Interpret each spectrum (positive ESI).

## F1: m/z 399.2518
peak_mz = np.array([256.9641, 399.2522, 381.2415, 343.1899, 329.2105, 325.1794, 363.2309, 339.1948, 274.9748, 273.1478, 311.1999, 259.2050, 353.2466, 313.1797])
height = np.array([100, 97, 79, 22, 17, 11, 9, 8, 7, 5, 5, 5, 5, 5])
ion = ["", "precursor", "C25H33O3+ (H2O lost)", "C21H27O4+ (C4H8 lost)", "C21H29O3+ (C4H6O lost)", "C21H25O3+ (C4H10O lost)", "C25H31O2+ (2 H2O lost)", "C22H27O3+ (C3H8O lost)", "", "C17H21O3+", "C21H27O2+ (C4H8O2 lost)", "C18H27O+", "C24H33O2+ (CH2O2 lost)", "C20H25O3+ (C5H10O lost)"]
Ion C25H35O4+, likely [M+H]+ of C25H34O4; structure open. Eluted at 3.3 min.
Structure candidates for C25H34O4 [M+H]+, most likely first: C=C(C)C1CC23C(=O)C(C(=O)C(C)C)=C(O)C(CC=C(C)C)(CC2C1(C)C)C3=O, p=0.14; CC(C)=CCC1(CC=C(C)C)C(=O)C(C(=O)C(C)C)=C(O)C2=C1OC(C)(C)C=C2, p=0.05; other, p=0.81

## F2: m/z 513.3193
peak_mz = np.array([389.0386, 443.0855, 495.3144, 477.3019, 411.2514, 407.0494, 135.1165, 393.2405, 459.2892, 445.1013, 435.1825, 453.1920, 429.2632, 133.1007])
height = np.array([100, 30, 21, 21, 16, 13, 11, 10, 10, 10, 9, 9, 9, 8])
Precursor loses 3 H2O to 459.2892. Fragments with one fitting formula: 135.1165 C10H15+, 133.1007 C10H13+. Eluted at 3.2 min.

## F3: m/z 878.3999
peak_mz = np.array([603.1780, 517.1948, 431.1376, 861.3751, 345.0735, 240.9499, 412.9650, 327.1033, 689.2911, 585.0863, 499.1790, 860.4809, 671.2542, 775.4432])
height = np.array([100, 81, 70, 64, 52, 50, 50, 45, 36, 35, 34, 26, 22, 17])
ion = ["C25H33NO16+•", "", "C15H27O14+", "C40H61O20+ (NH3 lost)", "C21H13O5+", "", "C7H9O20+", "C25H13N+•", "", "", "C23H31O12+", "", "C31H43O16+", ""]
Best ion formula, uncertain: C40H64NO20+. Another ion of the same compound would help confirm this. Eluted at 4.2 min.

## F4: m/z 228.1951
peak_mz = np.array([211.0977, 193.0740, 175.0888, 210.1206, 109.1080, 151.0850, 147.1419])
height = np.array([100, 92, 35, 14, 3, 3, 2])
Composition C13H26NO2+; not identified further. A better scan would help confirm this. Some main peaks are unassigned, so the spectrum may be mixed. Eluted at 3.1 min.

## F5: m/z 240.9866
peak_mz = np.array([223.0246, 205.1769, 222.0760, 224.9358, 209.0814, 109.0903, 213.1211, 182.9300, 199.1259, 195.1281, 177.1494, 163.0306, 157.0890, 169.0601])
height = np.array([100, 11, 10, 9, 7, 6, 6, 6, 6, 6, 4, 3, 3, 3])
Reads as inorganic or metal-containing ion. A better scan would help confirm this. Eluted at 3.3 min.

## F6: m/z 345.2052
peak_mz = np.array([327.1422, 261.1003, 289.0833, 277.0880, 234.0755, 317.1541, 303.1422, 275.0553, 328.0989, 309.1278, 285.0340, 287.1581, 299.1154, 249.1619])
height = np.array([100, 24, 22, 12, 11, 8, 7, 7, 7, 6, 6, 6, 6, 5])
Composition C21H29O4+; not identified further. A better scan would help confirm this. Some main peaks are unassigned, so the spectrum may be mixed. Eluted at 3.1 min.

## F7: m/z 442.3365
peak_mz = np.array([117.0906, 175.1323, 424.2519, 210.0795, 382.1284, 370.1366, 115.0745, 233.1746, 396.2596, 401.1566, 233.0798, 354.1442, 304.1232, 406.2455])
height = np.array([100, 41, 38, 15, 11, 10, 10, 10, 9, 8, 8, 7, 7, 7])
ion = ["C6H13O2+", "C9H19O3+", "", "", "", "", "C6H11O2+", "C12H25O4+", "", "", "", "", "", ""]
[M+NH4]+ of C21H44O8, probably PPG (7), CC(O)COC(C)COC(C)COC(C)COC(C)COC(C)COC(C)CO. Class: Organooxygen compounds. Eluted at 3.3 min.
Structure candidates for C21H44O8 [M+NH4]+, most likely first: PPG (7), CC(O)COC(C)COC(C)COC(C)COC(C)COC(C)COC(C)CO, p=0.73; other, p=0.27

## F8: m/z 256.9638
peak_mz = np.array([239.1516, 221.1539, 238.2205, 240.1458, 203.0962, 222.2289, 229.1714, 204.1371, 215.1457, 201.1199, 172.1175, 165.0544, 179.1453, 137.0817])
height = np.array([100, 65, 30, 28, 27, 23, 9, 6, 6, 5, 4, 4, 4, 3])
Reads as inorganic or metal-containing ion. A better scan would help confirm this. Eluted at 4.0 min.

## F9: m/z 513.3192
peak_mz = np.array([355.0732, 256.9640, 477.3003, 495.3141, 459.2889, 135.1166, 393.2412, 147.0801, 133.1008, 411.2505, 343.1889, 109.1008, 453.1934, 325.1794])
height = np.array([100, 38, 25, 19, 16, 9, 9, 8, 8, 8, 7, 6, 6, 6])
Ion C31H45O6+, likely [M+H]+ of C31H44O6; structure open. Some main peaks are unassigned, so the spectrum may be mixed. Eluted at 3.6 min.

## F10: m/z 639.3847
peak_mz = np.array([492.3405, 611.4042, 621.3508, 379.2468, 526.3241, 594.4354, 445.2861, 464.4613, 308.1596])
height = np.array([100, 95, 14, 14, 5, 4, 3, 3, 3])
ion = ["C27H46N3O5+", "", "C34H47N5O6+•", "", "C30H44N3O5+", "", "", "", ""]
Best ion formula, uncertain: C34H51N6O6+. A better scan would help confirm this. Eluted at 4.3 min.

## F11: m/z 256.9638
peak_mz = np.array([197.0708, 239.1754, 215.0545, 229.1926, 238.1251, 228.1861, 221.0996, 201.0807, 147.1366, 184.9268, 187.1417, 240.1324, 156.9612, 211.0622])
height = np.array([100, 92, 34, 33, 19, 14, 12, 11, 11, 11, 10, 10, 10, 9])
Reads as inorganic or metal-containing ion. A better scan would help confirm this. Eluted at 3.7 min.

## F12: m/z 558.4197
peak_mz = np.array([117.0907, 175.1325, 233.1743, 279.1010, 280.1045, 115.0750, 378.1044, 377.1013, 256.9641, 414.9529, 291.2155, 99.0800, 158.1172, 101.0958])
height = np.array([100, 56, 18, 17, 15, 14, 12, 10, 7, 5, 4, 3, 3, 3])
ion = ["C6H13O2+", "C9H19O3+", "C12H25O4+", "", "", "C6H11O2+", "", "", "", "", "C15H31O5+", "", "", ""]
[M+NH4]+ of C27H56O10, probably PPG (9), CC(O)COC(C)COC(C)COC(C)COC(C)COC(C)COC(C)COC(C)COC(C)CO. Eluted at 3.7 min.
Structure candidates for C27H56O10 [M+NH4]+, most likely first: PPG (9), CC(O)COC(C)COC(C)COC(C)COC(C)COC(C)COC(C)COC(C)COC(C)CO, p=0.76; other, p=0.24

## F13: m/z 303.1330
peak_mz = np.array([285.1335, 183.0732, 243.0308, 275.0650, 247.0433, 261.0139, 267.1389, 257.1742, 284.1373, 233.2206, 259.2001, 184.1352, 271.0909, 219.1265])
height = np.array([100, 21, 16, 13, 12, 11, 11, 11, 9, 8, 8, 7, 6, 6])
Best ion formula, uncertain: C16H19N2O4+. A better scan would help confirm this. Some main peaks are unassigned, so the spectrum may be mixed. Eluted at 3.7 min.

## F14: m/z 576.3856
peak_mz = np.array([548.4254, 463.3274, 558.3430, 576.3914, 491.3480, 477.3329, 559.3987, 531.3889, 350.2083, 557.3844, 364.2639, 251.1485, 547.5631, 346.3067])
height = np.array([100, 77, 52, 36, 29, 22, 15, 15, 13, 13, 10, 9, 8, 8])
Best ion formula, uncertain: C29H50N7O5+. A better scan would help confirm this. Eluted at 4.3 min.

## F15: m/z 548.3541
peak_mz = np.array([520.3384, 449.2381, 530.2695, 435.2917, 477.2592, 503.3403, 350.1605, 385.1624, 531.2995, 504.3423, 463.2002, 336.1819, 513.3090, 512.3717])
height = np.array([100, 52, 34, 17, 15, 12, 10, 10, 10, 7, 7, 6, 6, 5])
Best ion formula, uncertain: C27H46N7O5+. A better scan would help confirm this. Eluted at 3.7 min.

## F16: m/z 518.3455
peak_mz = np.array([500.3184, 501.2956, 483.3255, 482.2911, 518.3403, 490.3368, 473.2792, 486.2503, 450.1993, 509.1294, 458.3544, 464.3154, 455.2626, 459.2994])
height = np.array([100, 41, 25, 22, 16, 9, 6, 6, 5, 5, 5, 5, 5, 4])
Best ion formula, uncertain: C30H48NO6+. A better scan would help confirm this. Some main peaks are unassigned, so the spectrum may be mixed. Eluted at 3.9 min.

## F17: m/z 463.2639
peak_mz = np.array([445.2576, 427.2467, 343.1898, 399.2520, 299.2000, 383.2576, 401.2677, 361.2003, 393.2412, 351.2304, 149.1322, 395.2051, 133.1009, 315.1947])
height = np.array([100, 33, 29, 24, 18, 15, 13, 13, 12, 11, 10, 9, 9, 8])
Fragments with one fitting formula: 149.1322 C11H17+, 133.1009 C10H13+. Eluted at 3.7 min.

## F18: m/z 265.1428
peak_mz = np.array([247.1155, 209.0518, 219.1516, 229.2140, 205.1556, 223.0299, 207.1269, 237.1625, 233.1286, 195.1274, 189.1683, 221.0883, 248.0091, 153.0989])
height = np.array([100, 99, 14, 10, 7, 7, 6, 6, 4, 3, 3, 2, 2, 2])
Composition C15H21O4+; not identified further. A better scan would help confirm this. Some main peaks are unassigned, so the spectrum may be mixed. Eluted at 3.2 min.

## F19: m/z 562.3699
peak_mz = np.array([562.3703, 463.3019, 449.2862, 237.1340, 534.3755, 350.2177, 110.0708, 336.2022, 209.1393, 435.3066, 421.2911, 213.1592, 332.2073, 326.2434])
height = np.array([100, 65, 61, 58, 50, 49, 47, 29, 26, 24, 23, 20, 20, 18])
ion = ["precursor", "C23H39N6O4+ (C5H9NO lost)", "C22H37N6O4+", "C11H17N4O2+", "C27H48N7O4+ (CO lost)", "C17H28N5O3+", "C5H8N3+", "C16H26N5O3+", "C10H17N4O+", "C22H39N6O3+", "C21H37N6O3+", "C11H21N2O2+", "C17H26N5O2+", "C17H32N3O3+"]
Ion C28H48N7O5+, likely [M+H]+ of C28H47N7O5; structure open. Class: Carboxylic acids and derivatives. Eluted at 4.0 min.

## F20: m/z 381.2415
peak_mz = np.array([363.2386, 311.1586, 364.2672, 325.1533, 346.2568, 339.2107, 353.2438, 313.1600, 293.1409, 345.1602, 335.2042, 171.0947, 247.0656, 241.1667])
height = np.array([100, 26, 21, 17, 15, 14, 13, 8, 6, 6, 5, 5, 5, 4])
Composition C25H33O3+; not identified further. A better scan would help confirm this. Some main peaks are unassigned, so the spectrum may be mixed. Eluted at 3.7 min.

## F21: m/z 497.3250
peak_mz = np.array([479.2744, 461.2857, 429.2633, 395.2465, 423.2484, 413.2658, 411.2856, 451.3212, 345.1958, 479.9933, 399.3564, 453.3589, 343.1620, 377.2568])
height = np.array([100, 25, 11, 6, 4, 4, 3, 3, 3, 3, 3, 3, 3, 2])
Composition C31H45O5+; not identified further. A better scan would help confirm this. Some main peaks are unassigned, so the spectrum may be mixed. Eluted at 4.0 min.

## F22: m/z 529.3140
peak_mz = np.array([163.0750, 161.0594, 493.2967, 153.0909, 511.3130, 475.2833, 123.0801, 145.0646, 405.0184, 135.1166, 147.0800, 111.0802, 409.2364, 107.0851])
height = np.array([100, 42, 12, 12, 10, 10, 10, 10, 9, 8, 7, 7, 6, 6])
ion = ["C10H11O2+", "C10H9O2+", "", "C9H13O2+", "", "C31H39O4+ (3 H2O lost)", "C8H11O+", "C10H9O+", "", "C10H15+", "C10H11O+", "C7H11O+", "C26H33O4+", "C8H11+"]
Best ion formula, uncertain: C31H45O7+. A better scan would help confirm this. Eluted at 3.4 min.

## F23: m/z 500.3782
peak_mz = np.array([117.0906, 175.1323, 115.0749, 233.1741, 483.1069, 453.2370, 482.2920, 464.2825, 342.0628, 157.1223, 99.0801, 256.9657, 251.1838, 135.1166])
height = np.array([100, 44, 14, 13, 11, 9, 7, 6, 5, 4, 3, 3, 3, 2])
ion = ["C6H13O2+", "C9H19O3+", "C6H11O2+", "C12H25O4+", "", "", "", "", "", "", "", "", "", ""]
[M+NH4]+ of C24H50O9, probably PPG (8), CC(O)COC(C)COC(C)COC(C)COC(C)COC(C)COC(C)COC(C)CO. Class: Organooxygen compounds. Eluted at 3.5 min.
Structure candidates for C24H50O9 [M+NH4]+, most likely first: PPG (8), CC(O)COC(C)COC(C)COC(C)COC(C)COC(C)COC(C)COC(C)CO, p=0.87; other, p=0.13

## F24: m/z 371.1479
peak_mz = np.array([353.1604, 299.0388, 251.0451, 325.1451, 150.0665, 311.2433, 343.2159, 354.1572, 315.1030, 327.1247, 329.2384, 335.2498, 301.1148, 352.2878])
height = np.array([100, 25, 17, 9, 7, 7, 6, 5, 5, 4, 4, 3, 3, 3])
Composition C21H23O6+; not identified further. A better scan would help confirm this. Some main peaks are unassigned, so the spectrum may be mixed. Eluted at 3.5 min.

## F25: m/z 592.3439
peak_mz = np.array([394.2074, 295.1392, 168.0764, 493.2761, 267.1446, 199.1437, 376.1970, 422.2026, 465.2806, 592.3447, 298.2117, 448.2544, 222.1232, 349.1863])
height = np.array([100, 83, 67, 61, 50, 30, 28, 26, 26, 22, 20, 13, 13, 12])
ion = ["C18H28N5O5+", "C13H19N4O4+", "C7H10N3O2+", "C23H37N6O6+ (C5H9NO lost)", "C12H19N4O3+", "C10H19N2O2+", "C18H26N5O4+", "C19H28N5O6+", "C22H37N6O5+", "precursor", "C15H28N3O3+", "C22H34N5O5+", "C11H16N3O2+", "C17H25N4O4+"]
Best ion formula, uncertain: C28H46N7O7+. Eluted at 3.5 min.
Structure candidates for C28H45N7O7 [M+H]+, most likely first: CC(C)C1NC(=O)C(Cc2cnc[nH]2)NC(=O)COC(=O)C(C(C)C)NC(=O)C(C(C)C)NC(=O)C(C(C)C)NC1=O (in silico), p=0.10; other, p=0.90

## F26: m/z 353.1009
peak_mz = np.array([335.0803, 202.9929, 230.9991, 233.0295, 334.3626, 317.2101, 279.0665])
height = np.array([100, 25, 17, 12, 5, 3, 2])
Composition C20H17O6+; not identified further. A better scan would help confirm this. Some main peaks are unassigned, so the spectrum may be mixed. Eluted at 3.7 min.

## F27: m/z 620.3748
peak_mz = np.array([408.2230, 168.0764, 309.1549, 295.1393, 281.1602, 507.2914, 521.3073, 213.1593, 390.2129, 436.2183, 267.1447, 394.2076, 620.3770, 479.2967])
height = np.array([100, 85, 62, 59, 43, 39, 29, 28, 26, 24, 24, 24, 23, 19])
No confident match or formula. Eluted at 4.0 min.

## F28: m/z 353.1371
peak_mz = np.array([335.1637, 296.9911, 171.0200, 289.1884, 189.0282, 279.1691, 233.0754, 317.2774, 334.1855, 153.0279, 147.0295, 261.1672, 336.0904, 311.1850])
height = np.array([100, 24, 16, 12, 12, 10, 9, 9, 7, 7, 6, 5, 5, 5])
Composition C21H21O5+; not identified further. A better scan would help confirm this. Some main peaks are unassigned, so the spectrum may be mixed. Eluted at 3.9 min.

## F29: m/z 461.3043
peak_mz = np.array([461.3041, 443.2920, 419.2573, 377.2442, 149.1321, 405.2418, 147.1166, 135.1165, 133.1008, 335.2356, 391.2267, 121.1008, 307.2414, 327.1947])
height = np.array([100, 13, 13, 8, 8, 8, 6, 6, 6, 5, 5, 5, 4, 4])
Precursor loses C3H6 to 419.2573, C4H8 to 405.2418. Fragments with one fitting formula: 149.1321 C11H17+, 147.1166 C11H15+, 135.1165 C10H15+, 133.1008 C10H13+, 121.1008 C9H13+. Eluted at 4.2 min.

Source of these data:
Source given for the study: soil microbial community
MS platform: LTQ Orbitrap Velos Pro
Material: arid grassland soil
Treatment: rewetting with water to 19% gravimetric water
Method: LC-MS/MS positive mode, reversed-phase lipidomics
Time: 30 min after wet-up
Title: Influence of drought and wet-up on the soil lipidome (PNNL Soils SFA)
